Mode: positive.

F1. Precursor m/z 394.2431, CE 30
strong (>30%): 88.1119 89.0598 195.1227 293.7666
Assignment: Best ion formula, uncertain: C18H36NO8+. This scan alone may not settle the call. Estimated probability 0.71. The spectrum may be mixed. Retention time: 4.2 min.
Peak formulas, by exact mass: m/z 88.1119 C5H14N+; m/z 89.0598 C4H9O2+; m/z 195.1227 C8H19O5+

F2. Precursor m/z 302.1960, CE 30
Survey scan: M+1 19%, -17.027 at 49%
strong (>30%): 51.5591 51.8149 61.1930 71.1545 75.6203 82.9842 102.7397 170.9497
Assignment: Best ion formula, uncertain: C15H28NO5+. This scan alone may not settle the call. Some main peaks are unassigned, so the spectrum may be mixed. Retention time: 4.2 min.

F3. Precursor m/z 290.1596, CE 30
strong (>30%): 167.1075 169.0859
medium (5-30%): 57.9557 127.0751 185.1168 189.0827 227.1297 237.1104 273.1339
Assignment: Ion C13H24NO6+, likely [M+NH4]+ of C13H20O6; structure open. Estimated probability 0.82. The spectrum may be mixed. Retention time: 4.2 min.
Peak formulas, by exact mass: m/z 127.0751 C7H11O2+; m/z 169.0859 C9H13O3+; m/z 185.1168 C10H17O3+

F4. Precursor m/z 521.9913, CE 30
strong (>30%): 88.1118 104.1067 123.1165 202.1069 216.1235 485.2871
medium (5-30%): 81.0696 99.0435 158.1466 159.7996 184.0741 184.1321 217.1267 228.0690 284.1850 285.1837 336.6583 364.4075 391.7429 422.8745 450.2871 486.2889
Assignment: By mass alone: 123.1165 C9H15+, 104.1067 C5H14NO+, 99.0435 C5H7O2+, 88.1118 C5H14N+, 81.0696 C6H9+. Possible markers: 104.1067 (choline). The spectrum may be mixed. Retention time: 4.2 min.

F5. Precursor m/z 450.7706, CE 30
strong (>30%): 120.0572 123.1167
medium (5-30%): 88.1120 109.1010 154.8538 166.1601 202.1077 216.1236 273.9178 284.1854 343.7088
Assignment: By mass alone: 123.1167 C9H15+, 109.1010 C8H13+, 88.1120 C5H14N+. The spectrum may be mixed. Retention time: 4.2 min.

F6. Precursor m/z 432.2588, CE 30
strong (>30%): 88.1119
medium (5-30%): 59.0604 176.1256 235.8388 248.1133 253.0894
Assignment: By mass alone: 88.1119 C5H14N+, 59.0604 C2H7N2+. The spectrum may be mixed. Retention time: 4.2 min.

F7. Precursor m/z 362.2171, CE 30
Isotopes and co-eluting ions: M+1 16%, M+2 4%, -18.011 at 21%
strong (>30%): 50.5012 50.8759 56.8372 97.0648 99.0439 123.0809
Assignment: Best ion formula, uncertain: C17H32NO7+. Estimated probability 0.76. Retention time: 4.2 min.
Ranked candidates for C17H28O7 [M+NH4]+: [6-oxo-6-(2-prop-2-enoyloxyethoxy)hexyl] 6-hydroxyhexanoate, C=CC(=O)OCCOC(=O)CCCCCOC(=O)CCCCCO: 0.26; something else: 0.74
Peak formulas, by exact mass: m/z 97.0648 C6H9O+; m/z 99.0439 C5H7O2+; m/z 123.0809 C8H11O+

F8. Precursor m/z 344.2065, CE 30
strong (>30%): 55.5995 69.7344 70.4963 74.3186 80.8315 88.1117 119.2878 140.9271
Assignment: Best ion formula, uncertain: C17H30NO6+. This ion alone may not settle the call. Some main peaks are unassigned, so the spectrum may be mixed. The spectrum may be mixed. Retention time: 4.2 min.

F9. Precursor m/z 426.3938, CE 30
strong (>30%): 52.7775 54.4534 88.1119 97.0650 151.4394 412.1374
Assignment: Best ion formula, uncertain: C26H52NO3+. Some main peaks are unassigned, so the spectrum may be mixed. The spectrum may be mixed. Retention time: 4.2 min.

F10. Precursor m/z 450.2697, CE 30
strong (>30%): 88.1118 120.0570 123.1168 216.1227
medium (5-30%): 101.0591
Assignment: Tentative formulas, best first: C21H40NO9+ (score 0.75, explains 87%). If C21H40NO9+: fragment formulas: 216.1227 C10H18NO4+, 123.1168 C9H15+, 101.0591 C5H9O2+. The spectrum may be mixed. Retention time: 4.1 min.

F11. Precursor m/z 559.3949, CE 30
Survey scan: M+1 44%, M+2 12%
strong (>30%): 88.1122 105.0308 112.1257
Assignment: Ion formula C29H55N2O8+; adduct and structure open. This ion alone may not settle the call. Retention time: 4.2 min.

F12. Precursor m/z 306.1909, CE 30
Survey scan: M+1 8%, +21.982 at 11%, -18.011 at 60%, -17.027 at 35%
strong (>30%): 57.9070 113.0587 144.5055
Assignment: Best ion formula, uncertain: C14H28NO6+. This scan alone may not settle the call. Some main peaks are unassigned, so the spectrum may be mixed. Retention time: 4.2 min.

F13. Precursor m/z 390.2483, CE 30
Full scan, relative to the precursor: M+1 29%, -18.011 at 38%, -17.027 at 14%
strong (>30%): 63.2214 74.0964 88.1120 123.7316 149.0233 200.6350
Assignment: Best ion formula, uncertain: C19H36NO7+. This scan alone may not settle the call. Estimated probability 0.77. Retention time: 4.2 min.
Peak formulas, by exact mass: m/z 74.0964 C4H12N+; m/z 88.1120 C5H14N+; m/z 149.0233 C8H5O3+

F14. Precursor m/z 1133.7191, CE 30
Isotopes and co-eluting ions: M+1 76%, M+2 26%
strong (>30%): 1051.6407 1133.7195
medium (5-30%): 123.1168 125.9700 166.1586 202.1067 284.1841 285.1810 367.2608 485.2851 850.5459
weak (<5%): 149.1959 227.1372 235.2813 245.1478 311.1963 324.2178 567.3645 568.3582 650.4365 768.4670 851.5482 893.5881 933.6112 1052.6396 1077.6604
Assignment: By mass alone: 166.1586 C11H20N+, 123.1168 C9H15+. Retention time: 4.2 min.

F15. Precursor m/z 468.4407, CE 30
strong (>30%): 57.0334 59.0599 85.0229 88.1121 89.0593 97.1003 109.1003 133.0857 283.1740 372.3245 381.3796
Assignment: Best ion formula, uncertain: C29H58NO3+. This scan alone may not settle the call. Estimated probability 0.76. The spectrum may be mixed. Retention time: 4.1 min.
Peak formulas, by exact mass: m/z 57.0334 C3H5O+; m/z 88.1121 C5H14N+; m/z 97.1003 C7H13+; m/z 109.1003 C8H13+

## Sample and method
Organism: Caenorhabditis elegans
MS platform: Thermo Orbitrap ID-X Tribrid
Run details: medium: NGM plates with OP50, 51 mM NaCl; method: positive mode lipidomics, C18; time: day 1 adult; material: whole worms (day 1 adults); genotype: osm-8(dr170) mutant; chromatography: Reversed phase; Thermo Accucore Vanquish C18+ UHPLC (100 x 2.1mm, 1.5um)
Data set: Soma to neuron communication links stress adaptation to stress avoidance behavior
